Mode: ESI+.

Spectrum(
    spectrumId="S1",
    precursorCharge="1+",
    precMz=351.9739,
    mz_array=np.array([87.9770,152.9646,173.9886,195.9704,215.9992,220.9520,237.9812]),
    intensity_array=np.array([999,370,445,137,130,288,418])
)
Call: Reads as inorganic or metal-containing ion. RT = 465 s

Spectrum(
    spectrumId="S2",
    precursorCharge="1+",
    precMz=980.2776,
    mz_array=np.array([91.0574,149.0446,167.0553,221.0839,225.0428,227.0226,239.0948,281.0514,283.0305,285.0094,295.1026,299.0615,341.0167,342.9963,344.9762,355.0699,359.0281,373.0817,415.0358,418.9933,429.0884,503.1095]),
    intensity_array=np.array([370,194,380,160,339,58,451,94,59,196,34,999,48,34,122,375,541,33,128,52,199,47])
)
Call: Reads as siloxane background ion. RT = 474 s

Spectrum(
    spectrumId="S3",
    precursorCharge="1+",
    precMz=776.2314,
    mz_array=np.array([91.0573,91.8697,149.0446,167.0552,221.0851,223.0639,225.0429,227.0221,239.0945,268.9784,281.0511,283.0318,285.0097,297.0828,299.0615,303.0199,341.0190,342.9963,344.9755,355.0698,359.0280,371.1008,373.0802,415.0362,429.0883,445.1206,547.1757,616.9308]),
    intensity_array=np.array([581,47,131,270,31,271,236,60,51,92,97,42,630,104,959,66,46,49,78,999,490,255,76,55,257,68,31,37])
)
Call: Reads as siloxane background ion. RT = 474 s

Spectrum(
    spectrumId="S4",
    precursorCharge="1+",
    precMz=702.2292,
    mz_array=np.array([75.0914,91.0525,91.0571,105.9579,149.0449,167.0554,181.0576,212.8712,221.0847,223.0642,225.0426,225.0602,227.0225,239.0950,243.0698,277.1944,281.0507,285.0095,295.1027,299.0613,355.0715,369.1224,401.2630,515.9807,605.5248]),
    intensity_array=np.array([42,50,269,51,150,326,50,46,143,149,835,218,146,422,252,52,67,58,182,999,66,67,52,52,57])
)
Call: Reads as siloxane background ion. RT = 483 s

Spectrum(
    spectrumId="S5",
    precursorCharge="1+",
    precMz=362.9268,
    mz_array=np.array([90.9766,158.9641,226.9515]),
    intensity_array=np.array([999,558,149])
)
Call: Probably not a sample metabolite as such: salt cluster ion, C5H5O10Na6+. RT = 485 s

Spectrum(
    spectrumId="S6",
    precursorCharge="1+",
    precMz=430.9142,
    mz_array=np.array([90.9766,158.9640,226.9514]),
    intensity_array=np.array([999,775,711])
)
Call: Probably not a sample metabolite as such: salt cluster ion, C6H6O12Na7+. RT = 485 s

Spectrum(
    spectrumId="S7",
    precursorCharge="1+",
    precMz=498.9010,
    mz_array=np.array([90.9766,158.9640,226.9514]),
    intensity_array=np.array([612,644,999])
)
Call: Probably not a sample metabolite as such: salt cluster ion, C7H3O10F6Na6+. RT = 486 s

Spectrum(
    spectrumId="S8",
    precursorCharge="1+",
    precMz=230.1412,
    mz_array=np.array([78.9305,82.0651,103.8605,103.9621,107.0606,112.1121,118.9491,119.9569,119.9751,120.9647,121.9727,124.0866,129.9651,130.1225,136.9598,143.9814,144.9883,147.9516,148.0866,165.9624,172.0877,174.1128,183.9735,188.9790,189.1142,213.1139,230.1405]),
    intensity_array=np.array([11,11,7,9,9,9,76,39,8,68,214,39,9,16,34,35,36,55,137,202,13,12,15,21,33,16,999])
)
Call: Ion formula probably C12H16N5+. This spectrum alone may not be enough to confirm it. RT = 486 s

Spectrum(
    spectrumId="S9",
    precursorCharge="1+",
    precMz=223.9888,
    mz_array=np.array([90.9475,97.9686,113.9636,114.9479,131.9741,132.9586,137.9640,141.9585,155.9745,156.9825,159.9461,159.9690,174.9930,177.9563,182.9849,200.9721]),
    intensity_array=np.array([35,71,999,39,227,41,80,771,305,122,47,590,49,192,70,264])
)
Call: Reads as inorganic or metal-containing ion. RT = 487 s

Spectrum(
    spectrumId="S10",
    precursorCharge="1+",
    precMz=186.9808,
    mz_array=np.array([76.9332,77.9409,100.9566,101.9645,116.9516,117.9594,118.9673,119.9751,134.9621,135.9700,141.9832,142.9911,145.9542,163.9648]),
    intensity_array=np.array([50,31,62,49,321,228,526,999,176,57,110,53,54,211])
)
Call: Reads as inorganic or metal-containing ion. RT = 487 s

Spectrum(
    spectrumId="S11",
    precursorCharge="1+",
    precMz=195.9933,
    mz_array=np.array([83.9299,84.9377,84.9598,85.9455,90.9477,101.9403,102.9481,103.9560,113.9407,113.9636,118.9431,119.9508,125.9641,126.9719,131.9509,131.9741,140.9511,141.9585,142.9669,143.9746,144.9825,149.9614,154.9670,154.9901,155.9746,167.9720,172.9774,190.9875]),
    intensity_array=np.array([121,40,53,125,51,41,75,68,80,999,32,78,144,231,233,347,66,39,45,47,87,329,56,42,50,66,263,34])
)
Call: Reads as inorganic or metal-containing ion. RT = 487 s

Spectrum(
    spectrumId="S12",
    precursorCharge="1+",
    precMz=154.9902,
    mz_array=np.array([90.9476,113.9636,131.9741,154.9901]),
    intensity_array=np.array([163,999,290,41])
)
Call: Reads as inorganic or metal-containing ion. RT = 487 s

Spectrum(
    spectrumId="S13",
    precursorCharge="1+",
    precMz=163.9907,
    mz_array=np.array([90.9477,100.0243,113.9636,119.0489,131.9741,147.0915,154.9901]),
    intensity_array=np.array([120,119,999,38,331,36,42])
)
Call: Reads as inorganic or metal-containing ion. RT = 488 s

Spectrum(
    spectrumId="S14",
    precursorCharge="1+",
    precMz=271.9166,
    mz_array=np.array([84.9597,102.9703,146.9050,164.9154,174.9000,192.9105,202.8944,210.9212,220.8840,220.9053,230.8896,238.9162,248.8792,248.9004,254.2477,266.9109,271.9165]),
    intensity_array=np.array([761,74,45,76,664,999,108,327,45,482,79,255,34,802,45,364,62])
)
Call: Reads as inorganic or metal-containing ion. RT = 488 s

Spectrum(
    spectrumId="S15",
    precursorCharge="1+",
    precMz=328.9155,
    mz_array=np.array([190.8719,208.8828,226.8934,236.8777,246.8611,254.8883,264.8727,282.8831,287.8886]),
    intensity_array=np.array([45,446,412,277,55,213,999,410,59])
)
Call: Reads as inorganic or metal-containing ion. RT = 488 s

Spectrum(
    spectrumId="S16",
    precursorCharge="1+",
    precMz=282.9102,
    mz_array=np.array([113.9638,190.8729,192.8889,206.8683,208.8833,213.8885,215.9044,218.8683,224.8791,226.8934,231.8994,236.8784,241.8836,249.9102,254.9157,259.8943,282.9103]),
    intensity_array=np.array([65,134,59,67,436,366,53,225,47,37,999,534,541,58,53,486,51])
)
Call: Reads as inorganic or metal-containing ion. RT = 489 s

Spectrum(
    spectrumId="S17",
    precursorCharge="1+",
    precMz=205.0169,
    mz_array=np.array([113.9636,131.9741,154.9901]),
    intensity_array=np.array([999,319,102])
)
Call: Reads as inorganic or metal-containing ion. RT = 489 s

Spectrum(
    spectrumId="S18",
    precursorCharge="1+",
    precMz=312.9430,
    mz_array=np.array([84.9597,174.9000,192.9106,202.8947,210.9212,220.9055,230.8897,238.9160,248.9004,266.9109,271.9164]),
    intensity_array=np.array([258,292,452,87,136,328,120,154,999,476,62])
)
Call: Reads as inorganic or metal-containing ion. RT = 489 s

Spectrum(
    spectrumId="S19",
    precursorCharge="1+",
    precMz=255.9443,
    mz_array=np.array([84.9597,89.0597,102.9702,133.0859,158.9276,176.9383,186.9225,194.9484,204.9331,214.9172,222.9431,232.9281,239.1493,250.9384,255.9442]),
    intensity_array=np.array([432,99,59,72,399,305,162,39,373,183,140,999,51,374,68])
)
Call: Reads as inorganic or metal-containing ion. RT = 489 s

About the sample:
MS platform: Q Exactive
Preparation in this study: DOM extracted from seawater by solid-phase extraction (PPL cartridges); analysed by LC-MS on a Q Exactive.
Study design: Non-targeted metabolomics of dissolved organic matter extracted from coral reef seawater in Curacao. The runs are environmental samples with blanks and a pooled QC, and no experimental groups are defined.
Run details: run type: pooled QC; method: Q Exactive LC-MS
Dataset: DOM - Curacao Coral Reef
